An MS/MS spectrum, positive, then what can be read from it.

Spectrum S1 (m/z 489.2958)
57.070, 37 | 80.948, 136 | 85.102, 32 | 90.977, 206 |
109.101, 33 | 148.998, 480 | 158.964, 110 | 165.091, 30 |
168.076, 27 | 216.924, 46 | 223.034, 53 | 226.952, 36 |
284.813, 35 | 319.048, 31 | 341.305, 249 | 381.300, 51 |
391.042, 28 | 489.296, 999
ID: C23H47NaO7P+; most likely C23H47O7P as [M+Na]+. No structure assigned. RT 499 s.
Candidates for C23H47O7P [M+Na]+, with the chance of each: CCCCCCCCCCCCCCCCCC(=O)OCC(O)COP(=O)(OC)OC (in silico), p=0.13; CCCCCCCCCCCCCCCCCC(=O)OCC(O)COP(=O)(O)OCC (in silico), p=0.05; CCCCCCCCCCCCCCCCCC(=O)OC(CO)COP(=O)(OC)OC (in silico), p=0.03; none of these, p=0.79
Fragment ions: 489.296 = C23H47NaO7P+ (precursor); 381.300 = C23H41O4+; 341.305 = C21H41O3+; 223.034 = C5H13NaO6P+; 165.091 = C10H13O2+; 148.998 = C2H7NaO4P+; 109.101 = C8H13+; 85.102 = C6H13+; 57.070 = C4H9+
